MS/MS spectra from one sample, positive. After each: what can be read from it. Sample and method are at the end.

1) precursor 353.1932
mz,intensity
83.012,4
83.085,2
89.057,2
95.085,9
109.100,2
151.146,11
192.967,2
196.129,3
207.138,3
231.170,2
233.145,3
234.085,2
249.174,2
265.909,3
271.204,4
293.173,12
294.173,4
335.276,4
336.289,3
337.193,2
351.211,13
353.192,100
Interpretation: Tentative composition C17H30NaO6+. It comes off at 344 s.

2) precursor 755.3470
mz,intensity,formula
130.075,8,
170.112,9,
171.118,18,
253.195,7,C19H25+
313.219,11,
314.223,7,
371.162,8,
393.237,7,C24H34NaO3+
455.243,10,
513.294,9,
514.280,11,
515.258,11,C27H40NaO8+
575.290,13,C24H47O15+
633.327,25,
635.306,9,
693.348,26,C34H54NaO13+
694.353,12,
695.321,24,C33H52NaO14+
695.366,12,
752.427,8,
753.370,71,
755.348,100,C35H56NaO16+ (precursor)
Interpretation: Tentative composition C35H56NaO16+. This ion alone may not settle the call. It comes off at 345 s.

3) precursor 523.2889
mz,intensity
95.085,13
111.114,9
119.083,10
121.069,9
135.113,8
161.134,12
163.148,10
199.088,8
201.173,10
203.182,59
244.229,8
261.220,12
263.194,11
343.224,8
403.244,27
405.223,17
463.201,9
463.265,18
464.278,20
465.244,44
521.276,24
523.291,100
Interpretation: Tentative composition C26H44NaO9+. A better scan would help confirm this. It comes off at 345 s.

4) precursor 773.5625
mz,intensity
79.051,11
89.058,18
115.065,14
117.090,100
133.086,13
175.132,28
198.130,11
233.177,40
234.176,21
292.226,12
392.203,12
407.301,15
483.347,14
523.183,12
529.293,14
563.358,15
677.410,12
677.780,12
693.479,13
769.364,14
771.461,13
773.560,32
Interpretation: Tentative composition C39H81O14+. A better scan would help confirm this. It comes off at 345 s.

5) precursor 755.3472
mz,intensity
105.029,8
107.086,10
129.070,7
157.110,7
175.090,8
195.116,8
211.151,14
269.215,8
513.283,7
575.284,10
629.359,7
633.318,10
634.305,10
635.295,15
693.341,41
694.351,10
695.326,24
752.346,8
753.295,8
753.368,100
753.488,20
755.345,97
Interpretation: Tentative composition C35H56NaO16+. This ion alone may not settle the call. It comes off at 346 s.

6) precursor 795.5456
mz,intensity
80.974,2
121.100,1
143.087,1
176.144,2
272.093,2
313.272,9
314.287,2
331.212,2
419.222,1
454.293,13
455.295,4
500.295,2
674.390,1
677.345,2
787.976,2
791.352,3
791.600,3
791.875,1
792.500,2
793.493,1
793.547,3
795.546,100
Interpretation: Tentative composition C39H80NaO14+. This ion alone may not settle the call. It comes off at 346 s.

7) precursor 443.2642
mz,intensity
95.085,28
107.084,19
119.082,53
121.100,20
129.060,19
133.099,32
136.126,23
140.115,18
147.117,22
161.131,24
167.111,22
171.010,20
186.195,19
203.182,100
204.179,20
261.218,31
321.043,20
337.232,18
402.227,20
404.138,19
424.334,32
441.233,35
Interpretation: Tentative composition C23H39O8+. Much of the strong signal is not assigned to this ion. It comes off at 346 s.

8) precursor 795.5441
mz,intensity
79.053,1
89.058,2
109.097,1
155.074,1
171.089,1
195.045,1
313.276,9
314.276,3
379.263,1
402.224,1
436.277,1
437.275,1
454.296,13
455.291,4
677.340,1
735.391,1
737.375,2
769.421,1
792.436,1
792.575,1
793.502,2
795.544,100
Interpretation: Tentative composition C39H80NaO14+. This ion alone may not settle the call. It comes off at 347 s.

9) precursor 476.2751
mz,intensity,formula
89.069,8,
120.967,10,
138.984,7,
139.109,6,C7H16NaO+
155.102,10,
177.103,7,
183.114,7,
232.135,9,
255.249,8,
295.231,8,
313.269,21,
339.284,21,C19H40NaO3+
415.223,18,C19H37NaO6P+
433.234,68,C19H39NaO7P+
434.242,8,
435.230,10,
450.198,7,
452.166,7,
454.171,8,
465.308,7,
474.308,15,
476.274,100,C21H44NNaO7P+ (precursor)
Interpretation: Likely the lipid LPE 16:0 (C21H44NO7P, [M+Na]+). It comes off at 348 s.

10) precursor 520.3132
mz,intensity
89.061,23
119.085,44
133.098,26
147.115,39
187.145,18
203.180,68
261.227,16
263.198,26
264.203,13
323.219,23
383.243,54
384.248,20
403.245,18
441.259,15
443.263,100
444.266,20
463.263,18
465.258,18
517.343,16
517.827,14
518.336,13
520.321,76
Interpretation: Small ions: 119.085 C9H11+. It comes off at 349 s.

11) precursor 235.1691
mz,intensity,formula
109.102,1,C8H13+
123.042,2,
133.083,1,
163.076,1,C10H11O2+
164.083,1,
179.105,15,C11H15O2+ (piece *c1cc(C=O)cc(C(C)(C)C)c1O)
180.107,4,
213.910,2,
219.137,3,C14H19O2+
232.932,1,
235.168,100,C15H23O2+ (precursor)
Interpretation: [M+H]+ of C15H22O2, probably 3,5-Ditert-butyl-4-hydroxybenzaldehyde, CC(C)(C)c1cc(C=O)cc(C(C)(C)C)c1O. It comes off at 352 s.
Ranked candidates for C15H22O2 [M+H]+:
- 3,5-Ditert-butyl-4-hydroxybenzaldehyde, CC(C)(C)c1cc(C=O)cc(C(C)(C)C)c1O, p=0.89
- 3,5-Di-tert-butylsalicylaldehyde, CC(C)(C)c1cc(C=O)c(O)c(C(C)(C)C)c1, p=0.05
- something else, p=0.06

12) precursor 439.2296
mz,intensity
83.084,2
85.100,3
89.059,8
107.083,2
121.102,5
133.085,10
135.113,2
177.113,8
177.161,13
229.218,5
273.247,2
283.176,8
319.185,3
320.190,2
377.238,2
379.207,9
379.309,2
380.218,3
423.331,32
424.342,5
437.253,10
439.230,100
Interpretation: Ion C21H36NaO8+, likely [M+Na]+ of C21H36O8; structure open. It comes off at 353 s.

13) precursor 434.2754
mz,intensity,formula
95.086,9,C7H11+
97.103,6,
98.982,14,
107.087,6,
121.101,6,C9H13+
133.083,6,
135.071,6,
135.116,11,C10H15+
177.164,100,C13H21+
178.165,10,
195.178,6,
225.184,6,C14H25O2+
235.209,12,
237.182,6,
295.227,15,C18H31O3+
297.204,6,C17H29O4+
317.221,11,
357.197,13,
357.225,32,C19H33O6+
358.228,9,
377.231,16,
432.258,13,
Interpretation: Ion C21H40NO8+, likely [M+NH4]+ of C21H36O8; structure open. It comes off at 354 s.

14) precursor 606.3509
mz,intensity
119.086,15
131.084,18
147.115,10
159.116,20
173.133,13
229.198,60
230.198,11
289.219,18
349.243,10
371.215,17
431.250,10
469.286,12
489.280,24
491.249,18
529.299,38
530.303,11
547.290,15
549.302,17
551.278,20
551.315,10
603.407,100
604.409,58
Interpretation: Tentative composition C29H52NO12+. A better scan would help confirm this. It comes off at 354 s.

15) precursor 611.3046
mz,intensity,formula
117.067,2,
133.099,3,
135.116,2,C10H15+
145.100,2,C11H13+
147.115,3,
159.117,3,C12H15+
173.133,5,C13H17+
229.195,6,C17H25+
230.200,2,
289.220,3,
371.222,5,
431.241,9,C23H36NaO6+
432.248,2,C23H37NaO6+•
489.281,3,
491.257,14,
492.260,7,
549.304,7,C28H46NaO9+
551.283,19,C27H44NaO10+
552.286,8,
608.311,2,
609.324,18,
611.304,100,C29H48NaO12+ (precursor)
Interpretation: Tentative composition C29H48NaO12+. A better scan would help confirm this. It comes off at 355 s.

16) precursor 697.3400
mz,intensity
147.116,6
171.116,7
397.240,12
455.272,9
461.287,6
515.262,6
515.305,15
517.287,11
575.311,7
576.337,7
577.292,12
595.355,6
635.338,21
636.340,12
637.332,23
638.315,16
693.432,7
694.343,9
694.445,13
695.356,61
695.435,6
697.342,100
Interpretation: Tentative composition C33H54NaO14+. A better scan would help confirm this. It comes off at 355 s.

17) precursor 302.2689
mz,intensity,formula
113.085,7,
169.123,9,
212.245,13,
213.243,8,
230.240,5,
239.901,4,
240.232,100,C15H30NO+
241.232,13,
265.250,5,
282.280,12,
284.277,6,
300.286,4,
Interpretation: Ion C17H36NO3+, likely [M+H]+ of C17H35NO3; structure open. It comes off at 355 s.
Ranked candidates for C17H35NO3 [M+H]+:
- CCCCCCCCCCCCC(=O)NCCOCCO (in silico), p=0.08
- N-[3-(2-hydroxyethoxy)propyl]dodecanamide, CCCCCCCCCCCC(=O)NCCCOCCO, p=0.03
- something else, p=0.89

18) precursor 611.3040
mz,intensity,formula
131.086,3,C10H11+
147.118,3,
159.117,2,C12H15+
173.133,3,C13H17+
187.151,3,
229.196,5,C17H25+
371.219,8,C21H32NaO4+
372.223,2,
429.260,3,
431.241,12,C23H36NaO6+
432.243,3,
489.274,4,
490.279,2,
491.264,19,C27H39O8+
492.266,5,
549.306,5,
550.311,2,
551.284,28,
552.288,7,
553.289,2,
609.322,18,
611.305,100,C29H48NaO12+ (precursor)
Interpretation: Tentative composition C29H48NaO12+. A better scan would help confirm this. It comes off at 355 s.

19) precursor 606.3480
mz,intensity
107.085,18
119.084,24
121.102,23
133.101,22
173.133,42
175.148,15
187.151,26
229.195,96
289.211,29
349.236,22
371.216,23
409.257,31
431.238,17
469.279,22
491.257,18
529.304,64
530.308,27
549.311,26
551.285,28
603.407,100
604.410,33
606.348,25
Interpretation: Tentative composition C29H52NO12+. A better scan would help confirm this. It comes off at 356 s.

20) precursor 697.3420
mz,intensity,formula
131.085,7,C10H11+
171.117,7,C13H15+
173.134,7,
395.260,9,
397.263,10,
439.228,12,C21H36NaO8+
455.274,16,C26H40NaO5+
456.283,7,
457.253,11,C25H38NaO6+
515.306,8,C23H47O12+
516.304,9,C28H45NaO7+•
517.281,16,C22H45O13+
575.307,12,C28H47O12+
576.328,8,
577.298,21,
578.297,8,
635.335,29,C32H52NaO11+
637.303,10,
637.336,11,
638.325,10,
695.357,79,
697.341,100,C33H54NaO14+ (precursor)
Interpretation: Tentative composition C33H54NaO14+. A better scan would help confirm this. It comes off at 356 s.

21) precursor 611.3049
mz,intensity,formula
95.085,3,C7H11+
131.085,4,C10H11+
133.100,4,
135.115,4,
145.100,4,C11H13+
147.120,3,
159.116,3,C12H15+
173.133,3,C13H17+
187.143,3,
229.197,5,
371.215,6,
372.225,4,C21H33NaO4+•
429.263,3,C26H37O5+
431.240,15,C23H36NaO6+
432.245,4,
491.264,16,C27H39O8+
492.269,7,
549.305,5,C28H46NaO9+
551.280,28,C27H44NaO10+
552.283,13,
609.322,16,
611.305,100,C29H48NaO12+ (precursor)
Interpretation: Tentative composition C29H48NaO12+. A better scan would help confirm this. It comes off at 356 s.

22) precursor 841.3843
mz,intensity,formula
157.101,6,C12H13+
169.108,4,
197.128,5,
201.164,4,C15H21+
279.209,11,
339.229,5,C21H32NaO2+
339.283,5,
459.249,29,
461.252,4,
502.288,28,
503.294,10,
541.277,6,C29H42NaO8+
661.316,6,C33H50NaO12+
662.324,6,C33H51NaO12+•
721.357,9,C32H58NaO16+
722.348,5,
779.388,9,
781.364,29,
782.365,16,C37H59NaO16+•
837.505,4,
839.412,24,
841.380,100,C39H62NaO18+ (precursor)
Interpretation: Tentative composition C39H62NaO18+. This ion alone may not settle the call. It comes off at 357 s.

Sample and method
Sample origin: Homo sapiens
Acquired on: maXis impact HD
Preparation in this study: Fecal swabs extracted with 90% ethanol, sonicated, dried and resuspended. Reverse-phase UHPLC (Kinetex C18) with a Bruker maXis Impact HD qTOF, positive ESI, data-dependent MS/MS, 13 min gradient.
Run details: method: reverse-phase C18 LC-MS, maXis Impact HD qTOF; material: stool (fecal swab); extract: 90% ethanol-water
Title: American Gut Phase 1 - Metabolomics
MassIVE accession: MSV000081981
